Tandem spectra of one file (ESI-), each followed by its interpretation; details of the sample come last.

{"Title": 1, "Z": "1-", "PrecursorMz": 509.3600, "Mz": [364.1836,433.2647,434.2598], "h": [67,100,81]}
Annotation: Tentative composition C27H54ClO6-. This ion alone may not settle the call. Much of the strong signal is not assigned to this ion. Eluted at 10.8 min.

{"Title": 2, "Z": "1-", "PrecursorMz": 533.4059, "Mz": [473.3855,474.3875,475.3900], "h": [100,42,5], "ion": ["C27H53O6- (loss of C2H4O2)","",""]}
Annotation: Tentative composition C29H57O8-. This ion alone may not settle the call. Eluted at 10.7 min.

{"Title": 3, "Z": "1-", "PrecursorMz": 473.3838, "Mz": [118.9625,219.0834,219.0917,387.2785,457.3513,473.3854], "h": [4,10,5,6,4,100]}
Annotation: The ion is C27H53O6-. This scan alone may not settle the call. Eluted at 10.6 min.

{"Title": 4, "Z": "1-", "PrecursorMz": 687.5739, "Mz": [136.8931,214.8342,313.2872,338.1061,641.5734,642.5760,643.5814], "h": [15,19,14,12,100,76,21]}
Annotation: Reads as inorganic or metal-containing ion. Eluted at 10.6 min.

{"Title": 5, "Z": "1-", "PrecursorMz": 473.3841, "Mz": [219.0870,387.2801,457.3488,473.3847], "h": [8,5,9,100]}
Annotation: The ion is C27H53O6-. This scan alone may not settle the call. Eluted at 10.7 min.

{"Title": 6, "PrecursorMz": 623.4528, "Mz": [126.9034,171.1417,319.1907,449.3270,450.3326,533.3510,623.4534], "h": [26,41,100,70,22,46,88], "ion": ["","","C19H27O4-","C27H45O5- (loss of C9H18O3)","","","C36H63O8- (precursor)"]}
Annotation: Tentative composition C36H63O8-. This scan alone may not settle the call. Eluted at 10.8 min.

{"Title": 7, "PrecursorMz": 623.4525, "Mz": [171.1398,189.0554,206.0981,253.2172,319.1938,320.1882,623.4517], "h": [54,45,26,29,45,30,100], "ion": ["C10H19O2-","C11H9O3-","","C16H29O2-","","","C36H63O8- (precursor)"]}
Annotation: Tentative composition C36H63O8-. Eluted at 10.8 min.

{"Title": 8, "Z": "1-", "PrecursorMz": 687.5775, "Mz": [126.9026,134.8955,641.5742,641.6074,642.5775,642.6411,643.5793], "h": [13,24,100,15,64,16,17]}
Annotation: Reads as inorganic or metal-containing ion. Eluted at 10.6 min.

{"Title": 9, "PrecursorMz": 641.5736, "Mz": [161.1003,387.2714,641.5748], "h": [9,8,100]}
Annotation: Tentative composition C39H77O6-. This scan alone may not settle the call. Eluted at 10.8 min.

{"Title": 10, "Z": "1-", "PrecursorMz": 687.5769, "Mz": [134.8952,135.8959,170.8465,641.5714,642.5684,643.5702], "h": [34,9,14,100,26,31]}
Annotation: Reads as inorganic or metal-containing ion. Eluted at 10.7 min.

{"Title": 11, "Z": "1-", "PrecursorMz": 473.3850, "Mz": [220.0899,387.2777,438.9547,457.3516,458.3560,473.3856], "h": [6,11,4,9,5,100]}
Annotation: The ion is C27H53O6-. This scan alone may not settle the call. Eluted at 10.7 min.

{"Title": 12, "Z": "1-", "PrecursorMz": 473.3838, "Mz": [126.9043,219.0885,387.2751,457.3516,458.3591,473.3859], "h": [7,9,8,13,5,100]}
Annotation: The ion is C27H53O6-. This scan alone may not settle the call. Eluted at 10.6 min.

{"Title": 13, "Z": "1-", "PrecursorMz": 533.4054, "Mz": [457.3562,473.3851,474.3868,475.3868], "h": [2,100,30,6], "ion": ["","C27H53O6- (loss of C2H4O2)","",""]}
Annotation: Tentative composition C29H57O8-. This ion alone may not settle the call. Eluted at 10.7 min.

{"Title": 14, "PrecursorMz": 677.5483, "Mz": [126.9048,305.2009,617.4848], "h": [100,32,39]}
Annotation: Reads as inorganic or metal-containing ion. This scan alone may not settle the call. Eluted at 10.7 min.

{"Title": 15, "Z": "1-", "PrecursorMz": 473.3835, "Mz": [219.0877,387.2759,457.3565,473.3848], "h": [13,9,9,100], "ion": ["C9H15O6-","C21H39O6- (loss of C6H14)","","C27H53O6- (precursor)"]}
Annotation: The ion is C27H53O6-. This scan alone may not settle the call. Eluted at 10.7 min.

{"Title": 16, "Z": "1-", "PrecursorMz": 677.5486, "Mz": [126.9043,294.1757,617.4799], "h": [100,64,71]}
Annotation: Tentative composition C39H78ClO6-. This ion alone may not settle the call. Eluted at 10.8 min.

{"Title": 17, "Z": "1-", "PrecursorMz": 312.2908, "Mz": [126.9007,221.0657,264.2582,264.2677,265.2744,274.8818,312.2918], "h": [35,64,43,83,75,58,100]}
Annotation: The ion is C19H38NO2-. This scan alone may not settle the call. Much of the strong signal is not assigned to this ion. Eluted at 10.8 min.

{"Title": 18, "Z": "1-", "PrecursorMz": 533.4058, "Mz": [219.0879,473.3850,474.3884,475.3849], "h": [3,100,36,8], "ion": ["","C27H53O6- (loss of C2H4O2)","",""]}
Annotation: Tentative composition C29H57O8-. This ion alone may not settle the call. Eluted at 10.6 min.

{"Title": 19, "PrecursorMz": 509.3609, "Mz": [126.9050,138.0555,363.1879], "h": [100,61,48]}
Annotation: Tentative composition C27H54ClO6-. This ion alone may not settle the call. Much of the strong signal is not assigned to this ion. Eluted at 10.6 min.

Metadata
Species: Asparagopsis taxiformis
MS platform: Bruker timsTOF
Study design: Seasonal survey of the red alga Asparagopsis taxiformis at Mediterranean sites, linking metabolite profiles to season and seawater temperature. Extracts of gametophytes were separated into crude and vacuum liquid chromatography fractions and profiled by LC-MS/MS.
Time: Spring
Sampling year: 2023
Material: gametophyte thalli
Sample: fractiontype: F'; site: Shikmona
Project: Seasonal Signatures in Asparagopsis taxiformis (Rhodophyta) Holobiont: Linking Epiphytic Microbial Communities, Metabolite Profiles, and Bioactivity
